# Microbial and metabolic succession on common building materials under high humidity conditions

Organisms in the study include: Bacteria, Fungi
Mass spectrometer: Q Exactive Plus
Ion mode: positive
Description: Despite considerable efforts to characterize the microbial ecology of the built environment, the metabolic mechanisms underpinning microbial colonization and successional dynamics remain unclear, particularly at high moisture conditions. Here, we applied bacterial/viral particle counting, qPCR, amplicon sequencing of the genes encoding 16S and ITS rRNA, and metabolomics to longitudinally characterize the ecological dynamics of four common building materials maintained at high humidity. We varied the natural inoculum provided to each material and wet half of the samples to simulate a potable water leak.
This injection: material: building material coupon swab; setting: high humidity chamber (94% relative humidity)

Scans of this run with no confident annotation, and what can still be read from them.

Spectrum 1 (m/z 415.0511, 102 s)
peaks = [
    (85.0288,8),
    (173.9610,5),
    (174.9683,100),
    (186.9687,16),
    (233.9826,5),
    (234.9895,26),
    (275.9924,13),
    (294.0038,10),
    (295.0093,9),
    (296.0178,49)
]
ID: Reads as inorganic or metal-containing ion. A better scan would help confirm this. Estimated probability 0.78.

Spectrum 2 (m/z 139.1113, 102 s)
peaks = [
    (56.9655,85),
    (69.0704,48,"C5H9+ loss of C4H6O"),
    (81.0703,30,"C6H9+ loss of C3H6O"),
    (83.0495,100,"C5H7O+ loss of C4H8"),
    (84.9601,48),
    (93.0701,62,"C7H9+ loss of C2H6O"),
    (121.0398,68),
    (121.1011,59,"C9H13+ loss of H2O"),
    (128.0227,27),
    (139.1114,86,"C9H15O+ (precursor)")
]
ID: The ion is C9H15O+. A better scan would help confirm this. Estimated probability 0.98.

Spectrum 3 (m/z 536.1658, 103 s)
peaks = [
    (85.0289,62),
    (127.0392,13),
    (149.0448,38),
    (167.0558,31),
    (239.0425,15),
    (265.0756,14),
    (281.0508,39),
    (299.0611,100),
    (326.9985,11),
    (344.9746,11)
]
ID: Fragments with one fitting formula: 127.0392 C6H7O3+, 85.0289 C4H5O2+.

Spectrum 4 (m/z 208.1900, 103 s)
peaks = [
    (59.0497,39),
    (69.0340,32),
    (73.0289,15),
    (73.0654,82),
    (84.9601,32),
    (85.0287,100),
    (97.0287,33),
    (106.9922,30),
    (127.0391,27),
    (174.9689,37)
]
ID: Unknown.

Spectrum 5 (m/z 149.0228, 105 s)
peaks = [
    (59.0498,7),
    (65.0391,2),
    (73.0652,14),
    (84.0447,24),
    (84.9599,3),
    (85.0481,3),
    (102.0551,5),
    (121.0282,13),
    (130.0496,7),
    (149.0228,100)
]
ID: Tentative composition C8H5O3+.

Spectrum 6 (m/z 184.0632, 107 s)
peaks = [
    (69.0340,100,"C4H5O+"),
    (70.0374,12),
    (83.0495,28,"C5H7O+"),
    (85.0287,20,"C4H5O2+ loss of CH9NO2S"),
    (99.0442,12,"C5H7O2+ loss of H7NO2S"),
    (104.1071,85,"C5H14NO+ loss of SO3"),
    (111.0440,14),
    (129.0543,9),
    (147.0647,10),
    (184.0627,96,"C5H14NO4S+ (precursor)")
]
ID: [M+H]+ of C5H13NO4S; best candidate, uncertain: choline sulfate, C[N+](C)(C)CCOS(=O)(=O)[O-]. Likely class: Organic sulfuric acids and derivatives. Estimated probability 0.69.
Candidates for C5H13NO4S [M+H]+, with the chance of each: choline sulfate, C[N+](C)(C)CCOS(=O)(=O)[O-], p=69% | something else, p=31%

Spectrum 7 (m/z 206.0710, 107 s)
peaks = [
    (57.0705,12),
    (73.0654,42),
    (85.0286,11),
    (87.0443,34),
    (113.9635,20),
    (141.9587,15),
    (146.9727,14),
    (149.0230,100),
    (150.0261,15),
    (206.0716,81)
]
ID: Tentative composition C6H14NaO6+. The selected precursor is its M+1 isotope peak.

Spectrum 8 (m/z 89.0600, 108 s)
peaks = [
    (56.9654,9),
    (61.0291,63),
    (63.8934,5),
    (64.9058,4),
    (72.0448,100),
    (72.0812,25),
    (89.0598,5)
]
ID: Losses from the precursor: C2H4 to 61.0291. Fragments with one fitting formula: 61.0291 C2H5O2+.

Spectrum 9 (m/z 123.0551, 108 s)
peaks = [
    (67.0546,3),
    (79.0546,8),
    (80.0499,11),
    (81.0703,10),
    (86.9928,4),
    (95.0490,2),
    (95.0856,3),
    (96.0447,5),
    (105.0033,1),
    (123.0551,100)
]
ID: Best structure, with high confidence: Nicotinamide, NC(=O)c1cccnc1 (C6H6N2O, [M+H]+).

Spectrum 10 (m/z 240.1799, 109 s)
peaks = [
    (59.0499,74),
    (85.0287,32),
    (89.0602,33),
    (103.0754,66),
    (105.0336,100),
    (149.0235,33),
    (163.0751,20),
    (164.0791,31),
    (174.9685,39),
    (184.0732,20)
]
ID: The ion is C10H26NO5+.

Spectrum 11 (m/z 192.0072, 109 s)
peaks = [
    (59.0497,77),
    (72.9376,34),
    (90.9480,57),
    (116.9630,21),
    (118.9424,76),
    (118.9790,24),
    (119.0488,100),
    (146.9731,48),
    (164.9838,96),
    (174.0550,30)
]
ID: Reads as inorganic or metal-containing ion. Estimated probability 0.80.

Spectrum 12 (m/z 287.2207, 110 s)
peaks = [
    (69.0340,12,"C4H5O+"),
    (69.0703,96,"C5H9+"),
    (85.0287,69,"C4H5O2+"),
    (97.0286,19,"C5H5O2+"),
    (98.9844,20),
    (107.0492,25,"C7H7O+"),
    (111.1169,100,"C8H15+"),
    (119.0854,99,"C9H11+"),
    (127.0394,20,"C6H7O3+"),
    (135.0803,29,"C9H11O+")
]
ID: Likely 2,2,4-Trimethyl-1,3-pentadienol diisobutyrate, CC(C)C(=O)OCC(C)(C)C(OC(=O)C(C)C)C(C)C (C16H30O4, [M+H]+). Estimated probability 0.77.
Candidates for C16H30O4 [M+H]+, with the chance of each: 2,2,4-Trimethyl-1,3-pentadienol diisobutyrate, CC(C)C(=O)OCC(C)(C)C(OC(=O)C(C)C)C(C)C, p=77% | something else, p=23%

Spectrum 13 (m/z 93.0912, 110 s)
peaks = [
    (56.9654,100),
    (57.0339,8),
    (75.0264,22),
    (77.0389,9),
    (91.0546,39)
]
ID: Unknown.

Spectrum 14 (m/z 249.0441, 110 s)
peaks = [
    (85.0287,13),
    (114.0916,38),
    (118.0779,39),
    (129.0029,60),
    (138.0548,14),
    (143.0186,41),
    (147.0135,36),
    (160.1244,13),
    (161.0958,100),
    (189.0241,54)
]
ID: Losses from the precursor: C2H4O2 to 189.0241. Fragments with one fitting formula: 85.0287 C4H5O2+.

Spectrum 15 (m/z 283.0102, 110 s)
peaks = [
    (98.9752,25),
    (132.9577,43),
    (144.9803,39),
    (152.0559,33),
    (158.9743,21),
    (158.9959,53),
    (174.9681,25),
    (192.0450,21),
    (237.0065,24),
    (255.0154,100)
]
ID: Reads as metal adduct ion. Estimated probability 0.58.

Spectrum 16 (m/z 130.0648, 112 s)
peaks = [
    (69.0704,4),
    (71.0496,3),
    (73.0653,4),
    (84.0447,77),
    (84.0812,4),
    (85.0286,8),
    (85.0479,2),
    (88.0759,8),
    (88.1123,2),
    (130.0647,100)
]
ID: Fragments with one fitting formula: 73.0653 C4H9O+, 69.0704 C5H9+.

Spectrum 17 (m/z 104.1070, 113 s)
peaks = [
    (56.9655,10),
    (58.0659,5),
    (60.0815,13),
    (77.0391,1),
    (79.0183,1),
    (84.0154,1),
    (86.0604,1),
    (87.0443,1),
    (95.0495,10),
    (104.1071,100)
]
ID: Likely Choline, C[N+](C)(C)CCO (C5H14NO, [M]+).

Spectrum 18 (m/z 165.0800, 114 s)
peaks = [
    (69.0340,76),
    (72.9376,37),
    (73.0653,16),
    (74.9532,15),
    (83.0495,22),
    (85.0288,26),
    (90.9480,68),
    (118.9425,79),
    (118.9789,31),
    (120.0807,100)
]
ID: Fragments with one fitting formula: 120.0807 C8H10N+, 73.0653 C4H9O+.

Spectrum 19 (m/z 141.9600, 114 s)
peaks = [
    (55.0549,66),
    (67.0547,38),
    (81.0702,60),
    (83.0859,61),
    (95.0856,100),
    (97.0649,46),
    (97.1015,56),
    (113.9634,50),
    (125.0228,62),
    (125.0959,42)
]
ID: Unknown.

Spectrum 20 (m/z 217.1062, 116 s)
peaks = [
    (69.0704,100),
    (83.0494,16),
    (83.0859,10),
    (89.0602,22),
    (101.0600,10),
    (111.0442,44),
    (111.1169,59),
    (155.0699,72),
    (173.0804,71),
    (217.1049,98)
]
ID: Formula candidates: C10H17O5+ 0.87. Top candidate: [M+H]+ of C10H16O5. Assuming C10H17O5+: peaks explained: 173.0804 C8H13O4+, 155.0699 C8H11O3+, 111.1169 C8H15+, 111.0442 C6H7O2+, 101.0600 C5H9O2+, 89.0602 C4H9O2+, 83.0859 C6H11+, 83.0494 C5H7O+, 69.0704 C5H9+.

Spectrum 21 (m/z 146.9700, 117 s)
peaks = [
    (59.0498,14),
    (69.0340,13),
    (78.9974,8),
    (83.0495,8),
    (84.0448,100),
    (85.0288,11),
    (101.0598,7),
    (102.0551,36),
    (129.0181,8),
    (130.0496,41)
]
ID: No confident match or formula.

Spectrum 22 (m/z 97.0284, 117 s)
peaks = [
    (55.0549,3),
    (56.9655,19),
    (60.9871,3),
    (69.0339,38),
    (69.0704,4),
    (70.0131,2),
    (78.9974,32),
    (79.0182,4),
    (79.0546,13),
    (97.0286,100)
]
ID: Tentative composition C5H5O2+. Possibly formed in the source.

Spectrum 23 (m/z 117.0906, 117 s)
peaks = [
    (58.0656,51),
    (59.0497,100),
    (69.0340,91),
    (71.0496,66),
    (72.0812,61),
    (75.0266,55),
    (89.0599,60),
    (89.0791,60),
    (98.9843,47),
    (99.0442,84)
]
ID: Tentative composition C6H13O2+. Much of the strong signal is not assigned to this ion.

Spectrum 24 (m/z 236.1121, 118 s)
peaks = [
    (89.0600,9,"C4H9O2+"),
    (95.0858,12,"C7H11+"),
    (101.0600,32,"C5H9O2+"),
    (102.0555,10),
    (116.9635,12),
    (144.9580,11),
    (159.0646,100,"C7H11O4+ loss of C2H7NO2"),
    (164.9844,10),
    (190.9866,11),
    (217.1949,15)
]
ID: Tentatively triacetin, CC(=O)OCC(COC(C)=O)OC(C)=O or a related isomer (C9H14O6, [M+NH4]+). Estimated probability 0.55.
Candidates for C9H14O6 [M+NH4]+, with the chance of each: triacetin, CC(=O)OCC(COC(C)=O)OC(C)=O, p=33% | something else, p=67%

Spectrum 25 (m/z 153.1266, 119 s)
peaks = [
    (57.0342,27,"C3H5O+ loss of C7H12"),
    (69.0340,100,"C4H5O+ loss of C6H12"),
    (73.0653,32,"C4H9O+ loss of C6H8"),
    (78.9975,48),
    (89.0601,18),
    (93.0701,13,"C7H9+ loss of C3H8O"),
    (97.0079,31),
    (99.0444,24),
    (106.9921,22),
    (153.1270,17,"C10H17O+ (precursor)")
]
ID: Tentative composition C10H17O+. Estimated probability 0.90.
Candidates for C10H16O [M+H]+, with the chance of each: Pinocarveol, C=C1C(O)CC2CC1C2(C)C, p=4% | Pulegone, CC(C)=C1CCC(C)CC1=O, p=4% | Myrtenol, CC1(C)C2CC=C(CO)C1C2, p=3% | Fenchone, CC12CCC(C1)C(C)(C)C2=O, p=3% | something else, p=86%

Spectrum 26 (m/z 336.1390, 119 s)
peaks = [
    (98.9844,100),
    (102.0551,45,"C4H8NO2+"),
    (132.0655,22,"C5H10NO3+"),
    (157.0970,20,"C7H13N2O2+"),
    (160.0599,91,"C6H10NO4+"),
    (173.0211,28),
    (185.0912,31,"C8H13N2O3+"),
    (203.1018,77,"C8H15N2O4+"),
    (217.0016,21),
    (235.0930,23,"C8H15N2O6+")
]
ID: The ion is C12H22N3O8+. Estimated probability 1.00.

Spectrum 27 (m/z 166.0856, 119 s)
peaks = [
    (59.0498,8,"C3H7O+"),
    (69.0339,4,"C4H5O+ loss of C5H7NO"),
    (73.0653,23,"C4H9O+ loss of C5H3NO"),
    (84.9601,50),
    (85.0287,6,"C4H5O2+ loss of C5H7N"),
    (102.9702,5),
    (120.0806,100,"C8H10N+ phenylalanine immonium"),
    (121.0840,6),
    (149.0231,19),
    (166.0857,6,"C9H12NO2+ (precursor)")
]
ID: Likely Phenylalanine, NC(Cc1ccccc1)C(=O)O (C9H11NO2, [M+H]+). Estimated probability 0.86.
Candidates for C9H11NO2 [M+H]+, with the chance of each: Phenylalanine, NC(Cc1ccccc1)C(=O)O, p=86% | something else, p=14%

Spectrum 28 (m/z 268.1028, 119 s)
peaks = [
    (85.0292,3),
    (98.9754,3),
    (98.9845,15),
    (136.0615,100,"C5H6N5+"),
    (144.0652,4,"C6H10NO3+"),
    (149.0232,11),
    (158.9961,3),
    (177.0557,3),
    (195.1023,10),
    (239.0454,3)
]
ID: Tentatively Adenosine, Nc1ncnc2c1ncn2C1OC(CO)C(O)C1O or a related isomer (C10H13N5O4, [M+H]+). Estimated probability 0.68.
Candidates for C10H13N5O4 [M+H]+, with the chance of each: Adenosine, Nc1ncnc2c1ncn2C1OC(CO)C(O)C1O, p=29% | something else, p=71%

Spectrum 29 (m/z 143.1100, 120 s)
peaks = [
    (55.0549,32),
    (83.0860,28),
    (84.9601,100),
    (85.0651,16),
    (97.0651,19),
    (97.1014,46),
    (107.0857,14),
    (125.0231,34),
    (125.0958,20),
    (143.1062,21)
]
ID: No confident match or formula.

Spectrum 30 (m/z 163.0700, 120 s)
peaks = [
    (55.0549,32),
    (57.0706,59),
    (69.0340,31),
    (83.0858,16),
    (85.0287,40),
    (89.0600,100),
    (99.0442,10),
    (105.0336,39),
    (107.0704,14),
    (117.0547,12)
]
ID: Formula candidates: C5H11N2O4+ 0.32. Fragments with one fitting formula: 117.0547 C5H9O3+, 107.0704 C4H11O3+, 89.0600 C4H9O2+, 85.0287 C4H5O2+.

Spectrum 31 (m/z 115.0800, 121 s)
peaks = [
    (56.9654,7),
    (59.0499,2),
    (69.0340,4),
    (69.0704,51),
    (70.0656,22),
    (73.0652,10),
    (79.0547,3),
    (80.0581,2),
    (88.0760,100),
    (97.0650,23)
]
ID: No confident match or formula.

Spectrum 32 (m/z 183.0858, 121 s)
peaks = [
    (69.0340,100,"C4H5O+"),
    (83.0495,26,"C5H7O+"),
    (85.0287,19,"C4H5O2+ loss of C2H10O4"),
    (98.9844,14),
    (99.0442,15,"C5H7O2+ loss of CH8O4"),
    (104.1070,23),
    (105.0335,15),
    (111.0441,15,"C6H7O2+ loss of H8O4"),
    (113.9636,63),
    (118.9425,20)
]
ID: Tentatively Mannitol, OCC(O)C(O)C(O)C(O)CO or a related isomer (C6H14O6, [M+H]+). Estimated probability 0.67.
Candidates for C6H14O6 [M+H]+, with the chance of each: Mannitol, OCC(O)C(O)C(O)C(O)CO, p=67% | 3-(hydroxymethyl)pentane-1,2,3,4,5-pentol, OCC(O)C(O)(CO)C(O)CO, p=3% | 3-[(1S)-1,2-dihydroxyethoxy]butane-1,2,4-triol, OCC(O)OC(CO)C(O)CO, p=3% | something else, p=27%

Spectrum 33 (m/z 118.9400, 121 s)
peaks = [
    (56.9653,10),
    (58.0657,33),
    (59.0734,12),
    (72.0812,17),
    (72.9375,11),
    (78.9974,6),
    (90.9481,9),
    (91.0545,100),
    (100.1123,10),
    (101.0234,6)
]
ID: No confident match or formula.

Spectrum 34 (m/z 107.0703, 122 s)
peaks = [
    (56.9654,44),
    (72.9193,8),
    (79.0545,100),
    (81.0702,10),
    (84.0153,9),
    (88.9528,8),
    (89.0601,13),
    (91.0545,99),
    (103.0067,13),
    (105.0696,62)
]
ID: The ion is C4H11O3+. Much of the strong signal is not assigned to this ion.
